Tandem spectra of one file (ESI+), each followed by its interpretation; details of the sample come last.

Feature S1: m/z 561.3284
125.0962 (999)
189.1123 (765) "C9H17O4+"
227.1281 (714) "C12H19O4+"
83.0857 (694) "C6H11+"
97.1013 (679) "C7H13+"
175.0967 (492) "C8H15O4+"
213.1124 (419) "C11H17O4+"
111.0805 (352) "C7H11O+"
355.2120 (319) "C19H31O6+"
55.0548 (275) "C4H7+"
373.2227 (274) "C19H33O7+ (C9H16O4 lost)"
245.1381 (257) "C12H21O5+"
107.0856 (218) "C8H11+"
387.2385 (207) "C20H35O7+ (C8H14O4 lost)"
401.2173 (189) "C20H33O8+ (C8H16O3 lost)"
129.0911 (178) "C7H13O2+"
157.0862 (176) "C8H13O3+"
369.2279 (174) "C20H33O6+ (C8H16O5 lost)"
171.1019 (166) "C9H15O3+"
143.1068 (150) "C8H15O2+"
525.3060 (147) "C28H45O9+ (2 H2O lost)"
153.0911 (127) "C9H13O2+"
Annotation: Tentative composition C28H49O11+. Observed at 4.6 min.

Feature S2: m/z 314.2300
279.1956 (999) "C17H27O3+ (H2O + NH3 lost)"
125.0599 (870) "C7H9O2+ (C10H23NO2 lost)"
183.1019 (544) "C10H15O3+ (C7H17NO lost)"
95.0857 (536) "C7H11+"
69.0703 (510) "C5H9+"
121.1013 (444)
195.1017 (437)
111.1169 (431) "C8H15+"
109.1014 (370) "C8H13+"
165.0912 (370) "C10H13O2+ (C7H19NO2 lost)"
261.1851 (365) "C17H25O2+ (2 H2O + NH3 lost)"
81.0702 (359) "C6H9+"
93.0700 (331) "C7H9+"
149.1327 (299) "C11H17+ (C6H15NO4 lost)"
139.1119 (293) "C9H15O+ (C8H17NO3 lost)"
107.0857 (274) "C8H11+"
135.1170 (248) "C10H15+ (C7H17NO4 lost)"
97.0649 (223) "C6H9O+"
67.0547 (198) "C5H7+"
125.0962 (196)
83.0858 (180) "C6H11+"
97.1013 (176) "C7H13+"
Annotation: Tentative composition C17H32NO4+. Observed at 4.6 min.

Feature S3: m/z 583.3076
583.3089 (999) "precursor"
395.2047 (196)
123.0418 (195) "C5H8NaO2+"
125.0963 (177)
211.0944 (155) "C9H16NaO4+"
227.1283 (135) "C12H19O4+"
409.2195 (133) "C20H34NaO7+ (C8H14O4 lost)"
97.1014 (125) "C7H13+"
83.0858 (100) "C6H11+"
197.0787 (99) "C8H14NaO4+"
183.0998 (84) "C8H16NaO3+"
189.1125 (82) "C9H17O4+"
423.1983 (81) "C20H32NaO8+ (C8H16O3 lost)"
107.0858 (68) "C8H11+"
213.1118 (59) "C11H17O4+"
111.0806 (57) "C7H11O+"
55.0548 (56) "C4H7+"
99.0443 (42) "C5H7O2+"
175.0966 (40) "C8H15O4+"
81.0703 (39) "C6H9+"
153.0909 (37) "C9H13O2+"
388.3432 (36)
Annotation: Tentative composition C28H48NaO11+. Observed at 4.6 min.

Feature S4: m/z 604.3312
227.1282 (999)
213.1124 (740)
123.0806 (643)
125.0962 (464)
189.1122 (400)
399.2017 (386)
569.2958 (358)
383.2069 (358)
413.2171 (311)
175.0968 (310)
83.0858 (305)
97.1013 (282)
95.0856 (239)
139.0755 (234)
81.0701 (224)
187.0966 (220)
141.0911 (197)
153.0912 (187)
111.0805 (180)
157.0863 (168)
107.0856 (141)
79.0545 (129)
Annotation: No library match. Tentative formulas, best first: C29H50NO12+ 0.20. Mass differences fit H2O + NH3 to 569.2958. Fragments with one fitting formula: 157.0863 C8H13O3+, 107.0856 C8H11+, 97.1013 C7H13+, 95.0856 C7H11+, 83.0858 C6H11+, 81.0701 C6H9+, 79.0545 C6H7+. Observed at 4.6 min.

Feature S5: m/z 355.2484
281.2110 (999) "C17H29O3+ (C3H6O2 lost)"
263.2006 (703) "C17H27O2+ (C3H8O3 lost)"
151.1120 (349) "C10H15O+"
95.0857 (340) "C7H11+"
83.0858 (330) "C6H11+"
93.0701 (270) "C7H9+"
125.0962 (266)
71.0859 (251) "C5H11+"
355.2486 (245) "precursor"
81.0702 (240) "C6H9+"
109.1013 (240) "C8H13+"
99.0806 (214) "C6H11O+"
155.1069 (198) "C9H15O2+"
111.0805 (198) "C7H11O+"
97.1013 (189) "C7H13+"
55.0548 (182) "C4H7+"
107.0857 (170) "C8H11+"
137.0963 (156) "C9H13O+"
189.1121 (152) "C9H17O4+ (C11H18O lost)"
67.0546 (151) "C5H7+"
119.0856 (147) "C9H11+"
121.1014 (143)
Annotation: C20H35O5+; most likely C20H34O5 as [M+H]+. No structure assigned. Observed at 4.6 min.

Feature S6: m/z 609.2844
609.2852 (999) "precursor"
209.0788 (498) "C9H14NaO4+"
227.1282 (469) "C12H19O4+"
125.0963 (461)
97.1014 (281) "C7H13+"
189.1128 (273) "C9H17O4+"
107.0856 (232) "C8H11+"
245.1384 (205) "C12H21O5+"
123.0805 (187)
421.1826 (164) "C20H30NaO8+ (C9H16O4 lost)"
213.1123 (159) "C11H17O4+"
83.0858 (155) "C6H11+"
95.0857 (154) "C7H11+"
423.1981 (148) "C20H32NaO8+ (C9H14O4 lost)"
211.0942 (133) "C9H16NaO4+"
81.0701 (118) "C6H9+"
67.0548 (116) "C5H7+"
195.0627 (116) "C8H12NaO4+"
55.0549 (108) "C4H7+"
293.2112 (106) "C18H29O3+"
111.0805 (99) "C7H11O+"
435.1988 (91) "C21H32NaO8+ (C8H14O4 lost)"
Annotation: Tentative composition C29H46NaO12+. This ion alone may not settle the call. Observed at 4.6 min.

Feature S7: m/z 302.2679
302.2689 (999) "precursor"
212.2376 (887) "C14H30N+ (C3H6O3 lost)"
267.1956 (218)
249.1850 (72)
57.0705 (63) "C4H9+"
95.0858 (56) "C7H11+"
71.0860 (50) "C5H11+"
109.1014 (48) "C8H13+ (C9H23NO3 lost)"
81.0702 (45) "C6H9+"
213.2411 (43)
141.0908 (37) "C8H13O2+ (C9H23NO lost)"
99.0806 (36) "C6H11O+"
93.0701 (35)
58.0657 (35)
99.0444 (32)
83.0860 (31)
230.2473 (31)
69.0704 (30)
133.1013 (30)
137.0962 (29)
121.1017 (29)
85.0650 (27)
Annotation: C17H36NO3+; most likely C17H35NO3 as [M+H]+. No structure assigned. Observed at 4.6 min.

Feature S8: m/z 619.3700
227.1282 (999) "C12H19O4+"
125.0963 (842)
189.1124 (692) "C9H17O4+"
97.1013 (575) "C7H13+"
245.1384 (412) "C12H21O5+"
133.1014 (352) "C10H13+"
107.0857 (317) "C8H11+"
109.1014 (290) "C8H13+"
83.0858 (265) "C6H11+"
151.1121 (262) "C10H15O+"
81.0701 (234) "C6H9+"
95.0856 (229) "C7H11+"
99.0443 (210) "C5H7O2+"
67.0547 (206) "C5H7+"
153.0912 (206) "C9H13O2+"
171.1021 (188) "C9H15O3+"
415.2333 (185) "C21H35O8+"
93.0700 (171) "C7H9+"
59.0497 (158) "C3H7O+"
55.0548 (156) "C4H7+"
413.2569 (153)
79.0545 (143) "C6H7+"
Annotation: Tentative composition C31H55O12+. This ion alone may not settle the call. Observed at 4.6 min.

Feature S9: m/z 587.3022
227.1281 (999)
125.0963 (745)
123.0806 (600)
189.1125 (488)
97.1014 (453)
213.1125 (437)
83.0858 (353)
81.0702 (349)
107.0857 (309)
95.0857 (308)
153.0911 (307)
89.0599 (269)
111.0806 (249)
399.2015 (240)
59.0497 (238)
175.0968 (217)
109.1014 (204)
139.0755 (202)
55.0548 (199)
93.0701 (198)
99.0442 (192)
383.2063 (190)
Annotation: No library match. Tentative formulas, best first: C27H48NaO12+ 0.32. Fragments with one fitting formula: 109.1014 C8H13+, 107.0857 C8H11+, 99.0442 C5H7O2+, 97.1014 C7H13+, 95.0857 C7H11+, 93.0701 C7H9+, 89.0599 C4H9O2+, 83.0858 C6H11+, 81.0702 C6H9+, 59.0497 C3H7O+, 55.0548 C4H7+. Observed at 4.6 min.

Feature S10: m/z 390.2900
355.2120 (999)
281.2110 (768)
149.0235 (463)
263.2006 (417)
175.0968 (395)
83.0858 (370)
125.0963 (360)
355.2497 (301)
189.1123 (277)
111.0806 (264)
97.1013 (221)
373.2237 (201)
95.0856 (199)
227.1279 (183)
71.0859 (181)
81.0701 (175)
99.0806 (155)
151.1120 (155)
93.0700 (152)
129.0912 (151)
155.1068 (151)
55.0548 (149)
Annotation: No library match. No formula scored well. Fragments with one fitting formula: 151.1120 C10H15O+, 97.1013 C7H13+, 95.0856 C7H11+, 93.0700 C7H9+, 83.0858 C6H11+, 81.0701 C6H9+, 71.0859 C5H11+, 55.0548 C4H7+. Observed at 4.6 min.

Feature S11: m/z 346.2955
212.2376 (999) "C14H30N+ (C5H10O4 lost)"
346.2959 (753) "precursor"
265.2164 (143) "C17H29O2+ (C2H11NO2 lost)"
293.2112 (71)
95.0857 (60) "C7H11+"
213.2407 (57)
311.2212 (46)
81.0701 (45) "C6H9+"
109.1014 (44) "C8H13+"
57.0705 (40) "C4H9+"
71.0859 (38)
58.0657 (34)
121.1014 (32)
107.0857 (29)
125.0964 (28)
93.0701 (28)
67.0546 (27)
155.1068 (27)
83.0858 (26)
189.1125 (26)
123.1170 (26)
139.1120 (26)
Annotation: Tentative composition C19H40NO4+. The call may need more than this one scan. Observed at 4.6 min.

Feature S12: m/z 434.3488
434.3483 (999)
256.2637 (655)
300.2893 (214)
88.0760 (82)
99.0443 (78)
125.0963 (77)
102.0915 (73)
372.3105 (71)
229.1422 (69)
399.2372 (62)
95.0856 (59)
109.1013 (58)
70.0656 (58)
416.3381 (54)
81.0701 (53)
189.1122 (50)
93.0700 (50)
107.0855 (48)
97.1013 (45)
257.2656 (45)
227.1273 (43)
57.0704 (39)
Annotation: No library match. Tentative formulas, best first: C23H48NO6+ 0.84. The first would be C23H47NO6 as [M+H]+. If C23H48NO6+: assigned ions: 416.3381 C23H46NO5+, 372.3105 C21H42NO4+, 300.2893 C18H38NO2+, 256.2637 C16H34NO+, 227.1273 C12H19O4+, 189.1122 C9H17O4+, 109.1013 C8H13+, 107.0855 C8H11+, 102.0915 C5H12NO+, 99.0443 C5H7O2+, 97.1013 C7H13+, 95.0856 C7H11+, 93.0700 C7H9+, 88.0760 C4H10NO+, 81.0701 C6H9+, 70.0656 C4H8N+, 57.0704 C4H9+. Observed at 4.6 min.

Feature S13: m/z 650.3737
227.1282 (999) "C12H19O4+"
125.0963 (543)
189.1123 (529) "C9H17O4+"
97.1014 (344) "C7H13+"
445.2438 (233) "C22H37O9+"
109.1013 (200) "C8H13+"
427.2332 (199) "C22H35O8+"
415.2335 (190) "C21H35O8+"
173.1176 (187) "C9H17O3+"
397.2228 (145) "C21H33O7+"
399.2388 (144) "C21H35O7+"
171.1019 (140) "C9H15O3+"
245.1385 (124) "C12H21O5+"
67.0547 (107) "C5H7+"
107.0857 (102) "C8H11+"
83.0858 (102) "C6H11+"
155.1068 (82) "C9H15O2+"
153.0911 (76) "C9H13O2+"
55.0548 (71) "C4H7+"
228.1316 (69)
569.3322 (69) "C30H49O10+ (CH7NO3 lost)"
135.0805 (60)
Annotation: Tentative composition C31H56NO13+. Observed at 4.6 min.

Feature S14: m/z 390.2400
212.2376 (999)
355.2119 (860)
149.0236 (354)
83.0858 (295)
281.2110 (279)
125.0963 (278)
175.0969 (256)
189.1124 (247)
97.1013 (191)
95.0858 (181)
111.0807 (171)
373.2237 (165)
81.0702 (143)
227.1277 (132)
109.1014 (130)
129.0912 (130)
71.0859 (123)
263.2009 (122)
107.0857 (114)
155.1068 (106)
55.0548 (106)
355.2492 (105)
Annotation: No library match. No formula scored well. Fragments with one fitting formula: 111.0807 C7H11O+, 109.1014 C8H13+, 107.0857 C8H11+, 97.1013 C7H13+, 95.0858 C7H11+, 83.0858 C6H11+, 81.0702 C6H9+, 71.0859 C5H11+, 55.0548 C4H7+. Observed at 4.6 min.

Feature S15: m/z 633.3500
227.1282 (999) "C12H19O4+"
125.0963 (690)
189.1124 (582) "C9H17O4+"
97.1014 (430) "C7H13+"
109.1014 (275) "C8H13+"
445.2436 (211) "C22H37O9+ (C9H16O4 lost)"
173.1175 (173) "C9H17O3+"
83.0858 (170) "C6H11+"
415.2334 (166) "C21H35O8+"
107.0857 (160) "C8H11+"
67.0547 (157) "C5H7+"
427.2331 (156) "C22H35O8+"
245.1381 (135) "C12H21O5+"
397.2223 (131) "C21H33O7+"
171.1020 (124) "C9H15O3+"
399.2384 (122) "C21H35O7+"
55.0548 (100) "C4H7+"
155.1071 (92) "C9H15O2+"
153.0914 (91) "C9H13O2+"
228.1319 (79)
81.0703 (77) "C6H9+"
93.0701 (76) "C7H9+"
Annotation: Tentative composition C31H53O13+. This ion alone may not settle the call. Observed at 4.6 min.

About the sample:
Source: Homo sapiens
Mass spectrometer: Q Exactive
Material: arm skin
Extract: ethanol-water (9:1)
Clinical group: healthy
Method: C18 positive ESI, Q Exactive
Study: Amerindians UrbanizationGradient
